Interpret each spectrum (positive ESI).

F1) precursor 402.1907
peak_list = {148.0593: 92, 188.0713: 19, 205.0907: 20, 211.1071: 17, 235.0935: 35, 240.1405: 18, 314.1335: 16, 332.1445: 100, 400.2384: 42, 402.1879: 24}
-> Precursor loses C6H10O5 to 240.1405. No formula scored well. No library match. Retention time: 1.3 min.

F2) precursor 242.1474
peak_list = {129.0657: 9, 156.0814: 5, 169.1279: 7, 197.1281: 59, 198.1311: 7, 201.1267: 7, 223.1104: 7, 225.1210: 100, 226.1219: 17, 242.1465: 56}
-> Tentatively CC(C)CC1NC(=O)C(CCC(N)=O)NC1=O or a related isomer (C11H19N3O3, [M+H]+). Likely class: Carboxylic acids and derivatives. Retention time: 1.5 min.
Peaks: 129.0657: C5H9N2O2+ | 197.1281: C10H17N2O2+ (loss of CH3NO) | 225.1210: C11H17N2O3+ (loss of NH3)
Structure candidates for C11H19N3O3 [M+H]+, most likely first: CC(C)CC1NC(=O)C(CCC(N)=O)NC1=O: 0.69 | none of these: 0.31

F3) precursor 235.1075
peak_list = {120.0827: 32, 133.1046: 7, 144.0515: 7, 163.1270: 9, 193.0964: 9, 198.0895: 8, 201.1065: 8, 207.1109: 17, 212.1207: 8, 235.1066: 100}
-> Best ion formula, uncertain: C12H15N2O3+. This scan alone may not settle the call. Retention time: 1.4 min.

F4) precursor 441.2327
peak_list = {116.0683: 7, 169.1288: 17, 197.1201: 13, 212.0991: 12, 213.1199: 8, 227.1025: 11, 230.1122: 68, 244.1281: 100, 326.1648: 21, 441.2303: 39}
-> Best ion formula, uncertain: C20H33N4O7+. The call may need more than this one scan. Retention time: 1.4 min.
Peaks: 213.1199: C5H17N4O5+ | 227.1025: C10H15N2O4+ | 230.1122: C9H16N3O4+ | 244.1281: C10H18N3O4+ | 441.2303: precursor

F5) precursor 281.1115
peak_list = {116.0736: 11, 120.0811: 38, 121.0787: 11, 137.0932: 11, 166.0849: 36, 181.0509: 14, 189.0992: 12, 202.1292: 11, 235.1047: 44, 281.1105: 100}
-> Tentatively Asp-Phe, NC(CC(=O)O)C(=O)NC(Cc1ccccc1)C(=O)O or a related isomer (C13H16N2O5, [M+H]+). Retention time: 1.5 min.

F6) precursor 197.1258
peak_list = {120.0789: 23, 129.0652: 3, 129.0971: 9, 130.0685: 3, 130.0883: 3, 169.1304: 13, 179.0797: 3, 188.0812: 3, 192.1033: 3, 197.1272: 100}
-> Best ion formula, uncertain: C10H17N2O2+. This scan alone may not settle the call. Retention time: 1.4 min.

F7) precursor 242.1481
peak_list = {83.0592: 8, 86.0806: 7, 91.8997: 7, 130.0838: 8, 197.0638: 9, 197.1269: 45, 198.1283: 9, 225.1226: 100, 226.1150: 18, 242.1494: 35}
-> Best ion formula, uncertain: C11H20N3O3+. This scan alone may not settle the call. Retention time: 1.4 min.
Peaks: 83.0592: C4H7N2+ | 197.1269: C10H17N2O2+ (loss of CH3NO) | 225.1226: C11H17N2O3+ (loss of NH3) | 242.1494: precursor

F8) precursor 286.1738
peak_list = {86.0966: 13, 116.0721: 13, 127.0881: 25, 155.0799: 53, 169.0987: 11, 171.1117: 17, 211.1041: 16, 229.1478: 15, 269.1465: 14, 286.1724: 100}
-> C13H24N3O4+; most likely C13H23N3O4 as [M+H]+. No structure assigned. This scan alone may not settle the call. Retention time: 1.5 min.
Peaks: 86.0966: C5H12N+ | 116.0721: C5H10NO2+ | 127.0881: C6H11N2O+ | 155.0799: C7H11N2O2+ | 169.0987: C8H13N2O2+ | 171.1117: C8H15N2O2+ | 269.1465: C13H21N2O4+ (loss of NH3) | 286.1724: precursor
Structure candidates for C13H23N3O4 [M+H]+, most likely first: CC(C)CC(N)C(=O)NCC(=O)N1CCCC1C(=O)O: 0.15 | Ile-Gly-Pro, CCC(C)C(N)C(=O)NCC(=O)N1CCCC1C(=O)O: 0.11 | Gly-Pro-Leu, CC(C)CC(NC(=O)C1CCCN1C(=O)CN)C(=O)O: 0.03 | Gly-Pro-Ile, CCC(C)C(NC(=O)C1CCCN1C(=O)CN)C(=O)O: 0.03 | Gly-Leu-Pro, CC(C)CC(NC(=O)CN)C(=O)N1CCCC1C(=O)O: 0.03 | none of these: 0.65

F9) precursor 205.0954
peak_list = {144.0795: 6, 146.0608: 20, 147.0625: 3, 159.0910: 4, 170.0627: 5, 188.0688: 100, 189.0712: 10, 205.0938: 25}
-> Likely Tryptophan, NC(Cc1c[nH]c2ccccc12)C(=O)O (C11H12N2O2, [M+H]+). Likely class: Indoles and derivatives. Retention time: 1.5 min.
Peaks: 144.0795: C10H10N+ (loss of CH3NO2) | 146.0608: C9H8NO+ (loss of C2H5NO) | 188.0688: C11H10NO2+ (loss of NH3)
Structure candidates for C11H12N2O2 [M+H]+, most likely first: Tryptophan, NC(Cc1c[nH]c2ccccc12)C(=O)O: 0.83 | none of these: 0.17

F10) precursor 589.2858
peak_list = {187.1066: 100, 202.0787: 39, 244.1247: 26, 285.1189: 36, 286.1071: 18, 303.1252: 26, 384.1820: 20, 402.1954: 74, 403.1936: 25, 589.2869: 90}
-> C24H41N6O11+; most likely C24H40N6O11 as [M+H]+. No structure assigned. This scan alone may not settle the call. Retention time: 1.5 min.
Peaks: 187.1066: C8H15N2O3+ | 244.1247: C5H18N5O6+ | 589.2869: precursor

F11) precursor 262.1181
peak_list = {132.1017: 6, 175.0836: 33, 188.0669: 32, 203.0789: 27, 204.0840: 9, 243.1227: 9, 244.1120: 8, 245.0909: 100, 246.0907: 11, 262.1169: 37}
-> C13H16N3O3+; most likely C13H15N3O3 as [M+H]+. No structure assigned. This scan alone may not settle the call. Retention time: 1.6 min.
Peaks: 203.0789: C11H11N2O2+ (loss of C2H5NO) | 245.0909: C13H13N2O3+ (loss of NH3) | 262.1169: precursor

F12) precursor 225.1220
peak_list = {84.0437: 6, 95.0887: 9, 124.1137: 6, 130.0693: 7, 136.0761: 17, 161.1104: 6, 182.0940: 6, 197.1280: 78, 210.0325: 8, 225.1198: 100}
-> Precursor loses CO to 197.1280. Small ions: 124.1137 C8H14N+. Tentative formulas, best first: C11H17N2O3+, score 0.11. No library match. Retention time: 1.6 min.

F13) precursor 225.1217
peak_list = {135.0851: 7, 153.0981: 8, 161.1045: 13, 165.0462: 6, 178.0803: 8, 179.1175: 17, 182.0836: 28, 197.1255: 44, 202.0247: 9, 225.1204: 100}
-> Best ion formula, uncertain: C11H17N2O3+. This scan alone may not settle the call. Retention time: 1.5 min.

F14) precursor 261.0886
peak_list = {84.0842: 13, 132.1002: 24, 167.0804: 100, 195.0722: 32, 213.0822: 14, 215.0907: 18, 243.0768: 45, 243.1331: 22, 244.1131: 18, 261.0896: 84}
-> Tentatively PyroGlu-Met, CSCCC(NC(=O)C1CCC(=O)N1)C(=O)O or a related isomer (C10H16N2O4S, [M+H]+). This scan alone may not settle the call. Retention time: 1.3 min.
Peaks: 132.1002: C6H14NO2+ | 167.0804: C8H11N2O2+ (loss of C2H6O2S) | 243.0768: C10H15N2O3S+ (loss of H2O) | 261.0896: precursor
Structure candidates for C10H16N2O4S [M+H]+, most likely first: PyroGlu-Met, CSCCC(NC(=O)C1CCC(=O)N1)C(=O)O: 0.27 | none of these: 0.73

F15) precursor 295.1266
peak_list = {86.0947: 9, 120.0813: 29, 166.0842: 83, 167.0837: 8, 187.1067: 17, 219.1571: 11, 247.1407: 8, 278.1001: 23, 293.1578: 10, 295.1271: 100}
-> Tentatively Glutamylphenylalanine, NC(CCC(=O)NC(Cc1ccccc1)C(=O)O)C(=O)O (C14H18N2O5, [M+H]+). Likely class: Carboxylic acids and derivatives. Retention time: 1.5 min.
Peaks: 86.0947: C5H12N+ | 120.0813: C8H10N+ | 166.0842: C9H12NO2+ | 167.0837: C13H11+ | 187.1067: C8H15N2O3+ | 278.1001: C14H16NO5+ (loss of NH3) | 295.1271: precursor
Structure candidates for C14H18N2O5 [M+H]+, most likely first: Glutamylphenylalanine, NC(CCC(=O)NC(Cc1ccccc1)C(=O)O)C(=O)O: 0.58 | none of these: 0.42

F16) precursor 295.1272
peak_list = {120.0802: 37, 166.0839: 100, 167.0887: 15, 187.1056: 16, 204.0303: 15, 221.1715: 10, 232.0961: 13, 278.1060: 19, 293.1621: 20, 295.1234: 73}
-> Precursor loses C5H7NO3 to 166.0839. No formula scored well. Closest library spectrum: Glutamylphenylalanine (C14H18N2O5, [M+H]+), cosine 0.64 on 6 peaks; too weak to name it. Retention time: 1.5 min.

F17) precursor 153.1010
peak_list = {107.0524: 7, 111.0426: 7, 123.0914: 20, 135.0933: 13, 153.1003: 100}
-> Best ion formula, uncertain: C8H13N2O+. Retention time: 1.6 min.
Peaks: 123.0914: C7H11N2+ (loss of CH2O) | 135.0933: C8H11N2+ (loss of H2O) | 153.1003: precursor

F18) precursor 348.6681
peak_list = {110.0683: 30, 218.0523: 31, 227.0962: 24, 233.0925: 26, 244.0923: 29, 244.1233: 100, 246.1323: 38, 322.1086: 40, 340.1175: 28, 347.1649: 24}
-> No formula scored well. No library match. Retention time: 1.5 min.

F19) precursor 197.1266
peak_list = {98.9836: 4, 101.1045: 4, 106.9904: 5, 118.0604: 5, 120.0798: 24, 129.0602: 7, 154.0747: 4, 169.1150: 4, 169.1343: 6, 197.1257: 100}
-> The ion is C10H17N2O2+. This scan alone may not settle the call. Retention time: 1.5 min.

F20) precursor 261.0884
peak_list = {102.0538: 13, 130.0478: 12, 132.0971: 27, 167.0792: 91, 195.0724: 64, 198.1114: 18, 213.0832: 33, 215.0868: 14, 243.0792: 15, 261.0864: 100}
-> Precursor loses H2O to 243.0792. Small ions: 102.0538 C4H8NO2+. No formula scored well. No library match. Retention time: 1.4 min.

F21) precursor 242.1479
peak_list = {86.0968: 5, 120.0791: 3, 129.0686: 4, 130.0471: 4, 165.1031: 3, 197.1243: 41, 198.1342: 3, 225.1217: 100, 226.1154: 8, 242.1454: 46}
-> Tentatively CC(C)CC1NC(=O)C(CCC(N)=O)NC1=O or a related isomer (C11H19N3O3, [M+H]+). Likely class: Carboxylic acids and derivatives. Retention time: 1.5 min.
Peaks: 86.0968: C5H12N+ | 225.1217: C11H17N2O3+ (loss of NH3)
Structure candidates for C11H19N3O3 [M+H]+, most likely first: CC(C)CC1NC(=O)C(CCC(N)=O)NC1=O: 0.69 | none of these: 0.31

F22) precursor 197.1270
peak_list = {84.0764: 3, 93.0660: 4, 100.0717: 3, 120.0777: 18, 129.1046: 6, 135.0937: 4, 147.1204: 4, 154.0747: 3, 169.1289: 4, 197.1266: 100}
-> The ion is C10H17N2O2+. This scan alone may not settle the call. Retention time: 1.5 min.

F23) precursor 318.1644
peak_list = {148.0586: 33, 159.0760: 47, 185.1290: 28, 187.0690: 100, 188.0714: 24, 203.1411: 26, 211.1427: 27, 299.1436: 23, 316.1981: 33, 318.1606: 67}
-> No formula scored well. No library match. Retention time: 1.5 min.

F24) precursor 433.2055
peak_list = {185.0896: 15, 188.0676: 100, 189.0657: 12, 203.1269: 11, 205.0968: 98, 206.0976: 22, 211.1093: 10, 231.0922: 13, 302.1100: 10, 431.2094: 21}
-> Best ion formula, uncertain: C19H30N4NaO6+. This ion alone may not settle the call. Retention time: 1.4 min.
Peaks: 302.1100: C13H17N3NaO4+

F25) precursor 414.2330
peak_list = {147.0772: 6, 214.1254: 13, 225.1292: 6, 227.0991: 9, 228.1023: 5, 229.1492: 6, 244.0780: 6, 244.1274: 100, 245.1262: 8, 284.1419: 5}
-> C18H32N5O6+; most likely C18H31N5O6 as [M+H]+. No structure assigned. This scan alone may not settle the call. Retention time: 1.6 min.
Peaks: 147.0772: C5H11N2O3+ | 227.0991: C5H15N4O6+ | 245.1262: C9H17N4O4+ | 284.1419: C16H18N3O2+
Structure candidates for C18H31N5O6 [M+H]+, most likely first: CCC(C)C(NC(=O)CN)C(=O)N1CCCC1C(=O)NC(CCC(N)=O)C(=O)O (in silico): 0.09 | CC(C)CC(NC(=O)CN)C(=O)N1CCCC1C(=O)NC(CCC(N)=O)C(=O)O (in silico): 0.04 | none of these: 0.87

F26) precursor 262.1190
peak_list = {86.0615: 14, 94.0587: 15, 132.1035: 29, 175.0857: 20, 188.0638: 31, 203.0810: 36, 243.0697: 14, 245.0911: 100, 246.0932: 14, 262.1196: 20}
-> C13H16N3O3+; most likely C13H15N3O3 as [M+H]+. No structure assigned. This scan alone may not settle the call. Retention time: 1.5 min.
Peaks: 86.0615: C4H8NO+ | 175.0857: C10H11N2O+ (loss of C3H5NO2) | 203.0810: C11H11N2O2+ (loss of C2H5NO) | 245.0911: C13H13N2O3+ (loss of NH3) | 262.1196: precursor

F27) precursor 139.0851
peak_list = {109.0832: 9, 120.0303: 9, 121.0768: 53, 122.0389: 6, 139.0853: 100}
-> C7H11N2O+; most likely C7H10N2O as [M+H]+. No structure assigned. This scan alone may not settle the call. Retention time: 1.6 min.
Peaks: 121.0768: C7H9N2+ (loss of H2O) | 139.0853: precursor

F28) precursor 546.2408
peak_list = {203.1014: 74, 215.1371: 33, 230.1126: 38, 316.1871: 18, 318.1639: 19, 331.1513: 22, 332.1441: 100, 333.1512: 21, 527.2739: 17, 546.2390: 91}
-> C22H36N5O11+; most likely C22H35N5O11 as [M+H]+. No structure assigned. This scan alone may not settle the call. Retention time: 1.4 min.
Peaks: 203.1014: C8H15N2O4+ | 230.1126: C9H16N3O4+ | 546.2390: precursor
Structure candidates for C22H35N5O11 [M+H]+, most likely first: CC(C)C(NC(=O)C(N)CC(=O)O)C(=O)N1CCCC1C(=O)NC(CO)C(=O)NC(CCC(=O)O)C(=O)O (in silico): 0.08 | CC(C)C(N)C(=O)NC(CC(=O)O)C(=O)N1CCCC1C(=O)NC(CO)C(=O)NC(CCC(=O)O)C(=O)O (in silico): 0.03 | none of these: 0.89

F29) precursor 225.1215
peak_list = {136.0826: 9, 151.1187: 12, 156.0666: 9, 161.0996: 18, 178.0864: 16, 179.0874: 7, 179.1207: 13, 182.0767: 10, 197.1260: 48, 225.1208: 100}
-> Best ion formula, uncertain: C11H17N2O3+. This scan alone may not settle the call. Retention time: 1.6 min.

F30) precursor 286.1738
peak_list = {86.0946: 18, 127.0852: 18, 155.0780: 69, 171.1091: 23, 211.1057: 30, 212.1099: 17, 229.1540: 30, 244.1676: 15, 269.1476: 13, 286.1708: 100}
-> Precursor loses NH3 to 269.1476. Small ions: 86.0946 C5H12N+. Often a marker: 86.0946 (leucine or isoleucine immonium); isomers are possible. No formula scored well. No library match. Retention time: 1.5 min.

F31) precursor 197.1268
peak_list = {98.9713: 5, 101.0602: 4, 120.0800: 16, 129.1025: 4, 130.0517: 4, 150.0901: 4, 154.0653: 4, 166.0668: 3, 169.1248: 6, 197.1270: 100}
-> Best ion formula, uncertain: C10H17N2O2+. This scan alone may not settle the call. Retention time: 1.4 min.
Peaks: 101.0602: C5H9O2+ (loss of C5H8N2) | 120.0800: C8H10N+ (loss of C2H7NO2) | 129.1025: C6H13N2O+ (loss of C4H4O) | 150.0901: C9H12NO+ (loss of CH5NO) | 197.1270: precursor

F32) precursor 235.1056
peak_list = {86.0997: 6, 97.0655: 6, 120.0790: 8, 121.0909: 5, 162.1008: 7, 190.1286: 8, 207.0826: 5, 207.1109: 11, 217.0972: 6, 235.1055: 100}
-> Best ion formula, uncertain: C12H15N2O3+. This scan alone may not settle the call. Retention time: 1.4 min.

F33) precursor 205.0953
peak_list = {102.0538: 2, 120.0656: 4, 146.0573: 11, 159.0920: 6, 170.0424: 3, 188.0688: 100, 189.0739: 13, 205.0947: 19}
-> Likely Tryptophan, NC(Cc1c[nH]c2ccccc12)C(=O)O (C11H12N2O2, [M+H]+). Likely class: Indoles and derivatives. Retention time: 1.6 min.
Peaks: 159.0920: C10H11N2+ tryptophan immonium | 188.0688: C11H10NO2+ (loss of NH3) | 205.0947: precursor
Structure candidates for C11H12N2O2 [M+H]+, most likely first: Tryptophan, NC(Cc1c[nH]c2ccccc12)C(=O)O: 0.77 | none of these: 0.23

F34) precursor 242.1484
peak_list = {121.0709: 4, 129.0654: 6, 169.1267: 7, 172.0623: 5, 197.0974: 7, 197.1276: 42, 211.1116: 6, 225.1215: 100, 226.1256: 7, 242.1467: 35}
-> Best ion formula, uncertain: C11H20N3O3+. This scan alone may not settle the call. Retention time: 1.5 min.
Peaks: 129.0654: C5H9N2O2+ | 197.1276: C10H17N2O2+ (loss of CH3NO) | 225.1215: C11H17N2O3+ (loss of NH3) | 242.1467: precursor

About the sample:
Organism or sample type: Staphylococcus simulans
MS platform: maXis
This injection: setting: healthy human skin isolate; medium: Tryptic Soy Broth; extract: methanol; material: bacterial culture supernatant extract
Project: Staphylococcus healthy skin isolates
